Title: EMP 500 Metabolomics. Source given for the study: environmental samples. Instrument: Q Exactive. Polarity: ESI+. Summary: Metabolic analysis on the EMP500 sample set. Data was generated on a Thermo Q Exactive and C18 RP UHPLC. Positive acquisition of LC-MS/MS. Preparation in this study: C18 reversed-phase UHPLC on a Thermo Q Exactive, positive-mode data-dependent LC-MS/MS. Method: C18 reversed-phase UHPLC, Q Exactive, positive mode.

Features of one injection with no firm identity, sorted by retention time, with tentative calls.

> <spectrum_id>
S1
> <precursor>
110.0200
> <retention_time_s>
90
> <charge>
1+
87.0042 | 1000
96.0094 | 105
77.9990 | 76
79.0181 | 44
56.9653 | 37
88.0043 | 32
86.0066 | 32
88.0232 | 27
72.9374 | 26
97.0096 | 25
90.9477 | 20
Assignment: Probably not a sample metabolite as such: magnesium adduct ion, MgC2H4N3O+. This scan alone may not settle the call. Confidence 0.89.

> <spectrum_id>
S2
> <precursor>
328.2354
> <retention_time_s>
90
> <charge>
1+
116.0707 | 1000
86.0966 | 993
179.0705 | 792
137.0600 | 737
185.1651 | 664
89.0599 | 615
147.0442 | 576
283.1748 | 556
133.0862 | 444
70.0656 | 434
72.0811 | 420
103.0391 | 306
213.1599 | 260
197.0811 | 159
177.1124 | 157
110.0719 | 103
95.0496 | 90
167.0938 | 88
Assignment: Small ions: 116.0707 C5H10NO2+, 103.0391 C4H7O3+, 95.0496 C6H7O+, 89.0599 C4H9O2+, 86.0966 C5H12N+, 72.0811 C4H10N+, 70.0656 C4H8N+.

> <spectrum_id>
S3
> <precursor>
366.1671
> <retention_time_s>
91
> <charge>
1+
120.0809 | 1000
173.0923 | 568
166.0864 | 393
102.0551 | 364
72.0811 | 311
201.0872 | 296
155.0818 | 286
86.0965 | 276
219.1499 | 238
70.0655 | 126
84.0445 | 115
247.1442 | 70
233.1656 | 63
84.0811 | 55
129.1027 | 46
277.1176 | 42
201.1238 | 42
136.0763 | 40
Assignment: Tentatively Glu-Ala-Phe, CC(NC(=O)C(N)CCC(=O)O)C(=O)NC(Cc1ccccc1)C(=O)O or a related isomer (C17H23N3O6, [M+H]+). Confidence 0.53.
Assigned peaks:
70.0655 C4H8N+
72.0811 C4H10N+
84.0445 C4H6NO+
84.0811 C5H10N+
86.0965 C5H12N+
102.0551 C4H8NO2+
120.0809 C8H10N+
129.1027 C6H13N2O+
155.0818 C7H11N2O2+
166.0864 C9H12NO2+
173.0923 C7H13N2O3+ (C10H11NO3 lost)
201.0872 C8H13N2O4+ (C9H11NO2 lost)
201.1238 C9H17N2O3+ (C8H7NO3 lost)
219.1499 C13H19N2O+ (C4H5NO5 lost)
233.1656 C14H21N2O+ (C3H3NO5 lost)
247.1442 C14H19N2O2+ (C3H5NO4 lost)
277.1176 C14H17N2O4+ (C3H7NO2 lost)
Ranked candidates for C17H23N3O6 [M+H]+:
Glu-Ala-Phe, CC(NC(=O)C(N)CCC(=O)O)C(=O)NC(Cc1ccccc1)C(=O)O, p=0.42
other, p=0.58

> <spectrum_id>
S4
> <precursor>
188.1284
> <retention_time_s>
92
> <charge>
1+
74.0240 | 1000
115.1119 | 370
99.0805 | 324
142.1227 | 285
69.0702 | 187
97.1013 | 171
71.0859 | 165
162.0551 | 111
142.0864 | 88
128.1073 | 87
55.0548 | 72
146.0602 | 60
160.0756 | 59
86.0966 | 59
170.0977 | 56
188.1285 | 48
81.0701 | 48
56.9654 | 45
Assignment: Tentatively 2-amino-4-oxononanoic acid, CCCCCC(=O)CC(N)C(=O)O (C9H17NO3, [M+H]+). Class: Carboxylic acids and derivatives. Confidence 0.67.
Assigned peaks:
55.0548 C4H7+ (C5H11NO3 lost)
69.0702 C5H9+ (C4H9NO3 lost)
71.0859 C5H11+ (C4H7NO3 lost)
74.0240 C2H4NO2+ (C7H14O lost)
81.0701 C6H9+ (C3H9NO3 lost)
86.0966 C5H12N+ (C4H6O3 lost)
97.1013 C7H13+ (C2H5NO3 lost)
99.0805 C6H11O+ (C3H7NO2 lost)
115.1119 C7H15O+ (C2H3NO2 lost)
128.1073 C7H14NO+ (C2H4O2 lost)
142.0864 C7H12NO2+ (C2H6O lost)
142.1227 C8H16NO+ (CH2O2 lost)
188.1285 precursor
Ranked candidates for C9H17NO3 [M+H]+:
2-amino-4-oxononanoic acid, CCCCCC(=O)CC(N)C(=O)O, p=0.67
other, p=0.33

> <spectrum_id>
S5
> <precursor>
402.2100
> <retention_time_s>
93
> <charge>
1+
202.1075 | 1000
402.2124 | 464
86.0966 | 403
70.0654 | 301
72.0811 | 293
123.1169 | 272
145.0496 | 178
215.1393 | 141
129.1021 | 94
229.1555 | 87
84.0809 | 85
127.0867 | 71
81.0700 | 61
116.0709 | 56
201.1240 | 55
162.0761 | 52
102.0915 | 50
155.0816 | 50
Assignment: Ion formula probably C19H32NO8+. This scan alone may not settle the call. Confidence 0.51.
Assigned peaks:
70.0654 C4H8N+
72.0811 C4H10N+
81.0700 C6H9+
84.0809 C5H10N+
86.0966 C5H12N+
102.0915 C5H12NO+
116.0709 C5H10NO2+
123.1169 C9H15+
145.0496 C6H9O4+
162.0761 C6H12NO4+
202.1075 C9H16NO4+
402.2124 precursor

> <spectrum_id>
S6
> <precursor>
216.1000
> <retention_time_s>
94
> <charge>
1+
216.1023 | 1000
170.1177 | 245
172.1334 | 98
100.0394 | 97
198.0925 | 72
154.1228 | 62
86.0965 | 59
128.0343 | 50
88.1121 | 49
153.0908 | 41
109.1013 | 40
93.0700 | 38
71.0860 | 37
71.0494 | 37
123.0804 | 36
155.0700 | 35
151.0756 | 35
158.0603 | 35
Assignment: Small ions: 109.1013 C8H13+, 100.0394 C4H6NO2+, 93.0700 C7H9+, 88.1121 C5H14N+, 86.0965 C5H12N+, 71.0860 C5H11+, 71.0494 C4H7O+.

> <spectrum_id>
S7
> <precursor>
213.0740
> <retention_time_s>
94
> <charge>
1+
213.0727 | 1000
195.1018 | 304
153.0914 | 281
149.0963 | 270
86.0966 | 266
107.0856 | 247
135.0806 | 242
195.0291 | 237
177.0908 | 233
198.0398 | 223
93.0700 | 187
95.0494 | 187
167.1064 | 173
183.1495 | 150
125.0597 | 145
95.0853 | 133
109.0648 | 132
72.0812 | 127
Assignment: Small ions: 135.0806 C9H11O+, 107.0856 C8H11+, 95.0853 C7H11+, 93.0700 C7H9+.

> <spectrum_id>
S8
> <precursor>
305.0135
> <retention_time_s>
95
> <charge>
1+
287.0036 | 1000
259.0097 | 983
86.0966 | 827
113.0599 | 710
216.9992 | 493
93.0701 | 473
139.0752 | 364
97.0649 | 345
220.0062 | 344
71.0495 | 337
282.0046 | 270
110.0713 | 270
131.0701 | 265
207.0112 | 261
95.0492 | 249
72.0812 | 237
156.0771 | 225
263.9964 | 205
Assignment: Losses from the precursor: H2O to 287.0036. Small ions: 97.0649 C6H9O+, 95.0492 C6H7O+, 93.0701 C7H9+, 86.0966 C5H12N+, 72.0812 C4H10N+, 71.0495 C4H7O+.

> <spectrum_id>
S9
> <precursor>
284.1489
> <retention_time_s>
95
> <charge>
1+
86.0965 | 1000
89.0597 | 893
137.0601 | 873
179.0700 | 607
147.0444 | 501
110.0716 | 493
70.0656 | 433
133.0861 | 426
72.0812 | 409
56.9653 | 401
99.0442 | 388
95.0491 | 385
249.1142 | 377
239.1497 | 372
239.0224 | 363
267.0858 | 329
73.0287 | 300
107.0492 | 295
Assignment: Ion formula probably C14H22NO5+. Confidence 0.82.
Assigned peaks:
70.0656 C4H8N+
72.0812 C4H10N+
73.0287 C3H5O2+
86.0965 C5H12N+ (C9H10O5 lost)
89.0597 C4H9O2+ (C10H13NO3 lost)
95.0491 C6H7O+ (C8H15NO4 lost)
99.0442 C5H7O2+ (C9H15NO3 lost)
107.0492 C7H7O+ (C7H15NO4 lost)
137.0601 C8H9O2+ (C6H13NO3 lost)
147.0444 C9H7O2+ (C5H15NO3 lost)
179.0700 C10H11O3+ (C4H11NO2 lost)

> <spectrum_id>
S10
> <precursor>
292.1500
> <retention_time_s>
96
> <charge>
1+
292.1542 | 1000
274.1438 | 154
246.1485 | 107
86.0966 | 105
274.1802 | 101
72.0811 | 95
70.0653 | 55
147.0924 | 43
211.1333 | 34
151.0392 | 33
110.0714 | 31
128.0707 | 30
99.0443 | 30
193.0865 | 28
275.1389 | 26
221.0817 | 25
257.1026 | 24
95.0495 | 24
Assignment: Small ions: 128.0707 C6H10NO2+, 99.0443 C5H7O2+, 95.0495 C6H7O+, 86.0966 C5H12N+, 72.0811 C4H10N+, 70.0653 C4H8N+.

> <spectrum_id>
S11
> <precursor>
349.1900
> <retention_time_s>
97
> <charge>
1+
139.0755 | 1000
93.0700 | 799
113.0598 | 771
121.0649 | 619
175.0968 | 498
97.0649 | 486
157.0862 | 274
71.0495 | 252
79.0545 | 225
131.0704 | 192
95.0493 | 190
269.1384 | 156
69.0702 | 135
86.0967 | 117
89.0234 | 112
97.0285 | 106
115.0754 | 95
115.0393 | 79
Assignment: Small ions: 157.0862 C8H13O3+, 131.0704 C6H11O3+, 121.0649 C8H9O+, 115.0754 C6H11O2+, 115.0393 C5H7O3+, 113.0598 C6H9O2+, 97.0649 C6H9O+, 97.0285 C5H5O2+, 95.0493 C6H7O+, 93.0700 C7H9+, 89.0234 C3H5O3+, 86.0967 C5H12N+, 79.0545 C6H7+, 71.0495 C4H7O+, 69.0702 C5H9+.

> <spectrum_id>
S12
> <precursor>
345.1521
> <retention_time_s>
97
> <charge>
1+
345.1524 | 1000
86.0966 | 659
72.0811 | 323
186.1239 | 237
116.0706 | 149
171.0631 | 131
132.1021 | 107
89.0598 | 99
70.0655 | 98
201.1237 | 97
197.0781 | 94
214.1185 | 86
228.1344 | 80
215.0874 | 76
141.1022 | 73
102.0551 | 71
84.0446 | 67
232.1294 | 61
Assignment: Small ions: 132.1021 C6H14NO2+, 116.0706 C5H10NO2+, 102.0551 C4H8NO2+, 89.0598 C4H9O2+, 86.0966 C5H12N+, 84.0446 C4H6NO+, 72.0811 C4H10N+, 70.0655 C4H8N+.

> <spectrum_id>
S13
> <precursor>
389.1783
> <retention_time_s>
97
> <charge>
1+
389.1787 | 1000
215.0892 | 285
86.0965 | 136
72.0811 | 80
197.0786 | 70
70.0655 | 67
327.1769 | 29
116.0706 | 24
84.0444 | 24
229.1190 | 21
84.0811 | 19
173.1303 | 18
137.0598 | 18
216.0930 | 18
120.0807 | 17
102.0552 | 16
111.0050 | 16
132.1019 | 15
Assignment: Small ions: 132.1019 C6H14NO2+, 120.0807 C8H10N+, 116.0706 C5H10NO2+, 102.0552 C4H8NO2+, 86.0965 C5H12N+, 84.0811 C5H10N+, 84.0444 C4H6NO+, 72.0811 C4H10N+, 70.0655 C4H8N+.

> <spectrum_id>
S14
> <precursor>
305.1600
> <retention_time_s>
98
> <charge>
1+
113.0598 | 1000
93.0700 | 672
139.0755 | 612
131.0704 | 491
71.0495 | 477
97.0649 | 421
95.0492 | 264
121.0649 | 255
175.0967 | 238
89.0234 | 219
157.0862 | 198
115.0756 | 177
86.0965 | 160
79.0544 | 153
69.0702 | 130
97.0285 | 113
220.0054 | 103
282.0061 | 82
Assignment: Small ions: 157.0862 C8H13O3+, 131.0704 C6H11O3+, 115.0756 C6H11O2+, 113.0598 C6H9O2+, 97.0649 C6H9O+, 97.0285 C5H5O2+, 95.0492 C6H7O+, 93.0700 C7H9+, 89.0234 C3H5O3+, 86.0965 C5H12N+, 79.0544 C6H7+, 71.0495 C4H7O+, 69.0702 C5H9+.

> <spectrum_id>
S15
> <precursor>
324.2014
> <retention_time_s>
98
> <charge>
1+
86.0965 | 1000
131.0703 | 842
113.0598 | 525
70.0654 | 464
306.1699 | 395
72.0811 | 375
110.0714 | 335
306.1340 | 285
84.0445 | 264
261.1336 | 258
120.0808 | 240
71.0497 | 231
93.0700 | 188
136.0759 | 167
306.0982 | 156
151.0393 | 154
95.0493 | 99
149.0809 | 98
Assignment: Ion formula C14H30NO7+; adduct and structure open. This scan alone may not settle the call. Confidence 0.94.
Assigned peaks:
71.0497 C4H7O+
93.0700 C7H9+
95.0493 C6H7O+
113.0598 C6H9O2+
131.0703 C6H11O3+ (C8H19NO4 lost)
149.0809 C6H13O4+ (C8H17NO3 lost)
151.0393 C8H7O3+ (C6H23NO4 lost)
261.1336 C12H21O6+ (C2H9NO lost)

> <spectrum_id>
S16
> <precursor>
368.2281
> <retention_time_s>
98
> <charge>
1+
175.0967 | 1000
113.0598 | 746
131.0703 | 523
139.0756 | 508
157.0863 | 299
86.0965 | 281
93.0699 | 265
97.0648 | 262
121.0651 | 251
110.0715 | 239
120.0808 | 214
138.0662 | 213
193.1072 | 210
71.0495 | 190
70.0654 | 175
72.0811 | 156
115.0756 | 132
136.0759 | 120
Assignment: Ion formula probably C17H30N5O4+. This scan alone may not settle the call. Confidence 0.68.
Assigned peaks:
70.0654 C4H8N+
71.0495 C4H7O+
72.0811 C4H10N+
86.0965 C5H12N+
93.0699 C7H9+
97.0648 C6H9O+
110.0715 C5H8N3+
113.0598 C6H9O2+
115.0756 C6H11O2+
120.0808 C8H10N+
121.0651 C8H9O+
131.0703 C6H11O3+
136.0759 C8H10NO+
138.0662 C6H8N3O+
139.0756 C8H11O2+
157.0863 C8H13O3+
175.0967 C8H15O4+ (C9H15N5 lost)
Ranked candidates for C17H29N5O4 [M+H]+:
CCC(C)C(NC(=O)C(Cc1cnc[nH]1)NC(=O)C(N)C(C)C)C(=O)O, p=0.08
CC(C)CC(NC(=O)C(Cc1cnc[nH]1)NC(=O)C(N)C(C)C)C(=O)O, p=0.08
other, p=0.84

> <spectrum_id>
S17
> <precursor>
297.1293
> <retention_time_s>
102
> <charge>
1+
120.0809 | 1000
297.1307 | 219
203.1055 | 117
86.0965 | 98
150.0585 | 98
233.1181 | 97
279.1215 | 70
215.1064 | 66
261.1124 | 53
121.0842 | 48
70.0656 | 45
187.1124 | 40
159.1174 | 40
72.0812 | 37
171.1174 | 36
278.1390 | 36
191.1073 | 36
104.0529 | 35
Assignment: Small ions: 86.0965 C5H12N+.

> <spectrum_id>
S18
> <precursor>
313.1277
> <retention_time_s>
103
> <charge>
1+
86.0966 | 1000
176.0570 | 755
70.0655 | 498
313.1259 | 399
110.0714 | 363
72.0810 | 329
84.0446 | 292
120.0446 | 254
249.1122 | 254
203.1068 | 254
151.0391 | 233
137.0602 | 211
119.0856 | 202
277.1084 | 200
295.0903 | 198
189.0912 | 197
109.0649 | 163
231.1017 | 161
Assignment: Losses from the precursor: CH2O2 + H2O to 249.1122. Small ions: 119.0856 C9H11+, 110.0714 C5H8N3+, 109.0649 C7H9O+, 86.0966 C5H12N+, 84.0446 C4H6NO+, 72.0810 C4H10N+, 70.0655 C4H8N+.

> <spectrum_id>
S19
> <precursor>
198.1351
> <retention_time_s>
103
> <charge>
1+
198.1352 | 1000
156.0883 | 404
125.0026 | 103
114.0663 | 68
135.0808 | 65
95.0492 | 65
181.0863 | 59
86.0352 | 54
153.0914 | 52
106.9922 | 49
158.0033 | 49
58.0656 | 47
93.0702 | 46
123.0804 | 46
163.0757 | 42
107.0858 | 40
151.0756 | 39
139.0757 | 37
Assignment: Tentatively Atrazine-2-hydroxy, CCNc1nc(O)nc(NC(C)C)n1 or a related isomer (C8H15N5O, [M+H]+). Confidence 0.62.
Assigned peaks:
58.0656 C3H8N+ (C5H8N4O lost)
114.0663 C4H8N3O+ (C4H8N2 lost)
156.0883 C5H10N5O+ (C3H6 lost)
198.1352 precursor
Ranked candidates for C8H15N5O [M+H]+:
Atrazine-2-hydroxy, CCNc1nc(O)nc(NC(C)C)n1, p=0.31
other, p=0.69

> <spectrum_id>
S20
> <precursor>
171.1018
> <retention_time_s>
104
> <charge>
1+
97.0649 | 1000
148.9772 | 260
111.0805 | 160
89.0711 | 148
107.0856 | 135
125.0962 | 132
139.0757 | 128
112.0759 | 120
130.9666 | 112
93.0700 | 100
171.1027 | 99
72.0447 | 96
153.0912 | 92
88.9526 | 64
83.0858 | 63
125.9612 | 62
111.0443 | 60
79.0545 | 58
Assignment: C9H15O3+; most likely C9H14O3 as [M+H]+. No structure assigned. Confidence 0.84.
Assigned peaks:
79.0545 C6H7+ (C3H8O3 lost)
83.0858 C6H11+ (C3H4O3 lost)
93.0700 C7H9+ (C2H6O3 lost)
97.0649 C6H9O+ (C3H6O2 lost)
107.0856 C8H11+ (CH2O2 + H2O lost)
111.0443 C6H7O2+ (C3H8O lost)
111.0805 C7H11O+ (C2H4O2 lost)
125.0962 C8H13O+ (CH2O2 lost)
139.0757 C8H11O2+ (CH4O lost)
153.0912 C9H13O2+ (H2O lost)
171.1027 precursor

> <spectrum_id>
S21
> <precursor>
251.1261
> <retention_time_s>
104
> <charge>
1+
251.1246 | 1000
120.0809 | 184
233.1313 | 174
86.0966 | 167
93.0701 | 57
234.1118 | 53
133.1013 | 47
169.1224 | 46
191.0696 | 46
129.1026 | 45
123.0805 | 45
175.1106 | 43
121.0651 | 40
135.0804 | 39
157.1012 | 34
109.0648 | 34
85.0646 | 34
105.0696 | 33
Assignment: Losses from the precursor: C6H10O4 to 105.0696. Small ions: 157.1012 C12H13+, 129.1026 C6H13N2O+, 123.0805 C8H11O+, 121.0651 C8H9O+, 120.0809 C8H10N+, 109.0648 C7H9O+, 105.0696 C8H9+, 93.0701 C7H9+, 86.0966 C5H12N+.

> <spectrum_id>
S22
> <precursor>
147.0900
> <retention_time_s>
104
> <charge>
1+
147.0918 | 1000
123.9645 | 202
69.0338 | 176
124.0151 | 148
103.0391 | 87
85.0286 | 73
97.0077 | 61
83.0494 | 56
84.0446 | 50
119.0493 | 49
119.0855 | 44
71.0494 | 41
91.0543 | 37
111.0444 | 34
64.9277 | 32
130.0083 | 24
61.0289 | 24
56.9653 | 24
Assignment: Small ions: 119.0855 C9H11+, 103.0391 C4H7O3+, 91.0543 C7H7+, 71.0494 C4H7O+.

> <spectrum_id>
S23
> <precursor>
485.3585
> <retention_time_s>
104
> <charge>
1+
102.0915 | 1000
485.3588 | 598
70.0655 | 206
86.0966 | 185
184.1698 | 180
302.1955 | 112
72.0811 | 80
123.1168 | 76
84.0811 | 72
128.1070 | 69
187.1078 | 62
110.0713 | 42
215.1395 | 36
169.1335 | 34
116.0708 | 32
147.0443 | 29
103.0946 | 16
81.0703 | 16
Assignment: Tentatively CC1(C)CC(OC(=O)CCC(=O)OC2CC(C)(C)N(CCO)C(C)(C)C2)CC(C)(C)N1CCO (C26H48N2O6, [M+H]+). Confidence 0.69.
Assigned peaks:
70.0655 C4H8N+
72.0811 C4H10N+
84.0811 C5H10N+
86.0966 C5H12N+
102.0915 C5H12NO+
123.1168 C9H15+
128.1070 C7H14NO+
184.1698 C11H22NO+
187.1078 C8H15N2O3+
302.1955 C15H28NO5+ (C11H21NO lost)
485.3588 precursor
Ranked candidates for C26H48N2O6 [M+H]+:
CC1(C)CC(OC(=O)CCC(=O)OC2CC(C)(C)N(CCO)C(C)(C)C2)CC(C)(C)N1CCO, p=0.69
CCON1C(C)(C)CC(OC(=O)CCC(=O)OC2CC(C)(C)N(OCC)C(C)(C)C2)CC1(C)C, p=0.04
other, p=0.27

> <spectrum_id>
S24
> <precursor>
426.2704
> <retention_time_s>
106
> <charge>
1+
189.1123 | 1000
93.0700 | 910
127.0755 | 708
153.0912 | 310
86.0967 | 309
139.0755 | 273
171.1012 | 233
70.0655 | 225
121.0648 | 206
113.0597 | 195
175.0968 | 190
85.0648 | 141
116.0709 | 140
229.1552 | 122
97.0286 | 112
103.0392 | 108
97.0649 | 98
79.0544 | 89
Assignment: Ranked ion formulas (unconfirmed): C19H40NO9+ 0.55. Under C19H40NO9+: fragment formulas: 189.1123 C9H17O4+, 175.0968 C8H15O4+, 171.1012 C9H15O3+, 153.0912 C9H13O2+, 139.0755 C8H11O2+, 127.0755 C7H11O2+, 121.0648 C8H9O+, 113.0597 C6H9O2+, 103.0392 C4H7O3+, 97.0649 C6H9O+, 97.0286 C5H5O2+, 93.0700 C7H9+, 85.0648 C5H9O+, 79.0544 C6H7+.

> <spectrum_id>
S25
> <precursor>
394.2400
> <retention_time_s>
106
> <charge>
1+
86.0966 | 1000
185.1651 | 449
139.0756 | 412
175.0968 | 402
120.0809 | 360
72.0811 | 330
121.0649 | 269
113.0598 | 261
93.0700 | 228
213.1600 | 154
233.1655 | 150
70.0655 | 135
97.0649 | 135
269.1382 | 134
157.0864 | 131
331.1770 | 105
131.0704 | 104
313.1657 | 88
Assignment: Ion formula probably C16H37NNaO8+. This ion alone may not settle the call. Confidence 0.59.
Assigned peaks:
70.0655 C4H8N+
72.0811 C4H10N+
86.0966 C5H12N+
93.0700 C7H9+
97.0649 C6H9O+
113.0598 C6H9O2+
120.0809 C8H10N+
121.0649 C8H9O+
131.0704 C6H11O3+
139.0756 C8H11O2+
157.0864 C8H13O3+
175.0968 C8H15O4+
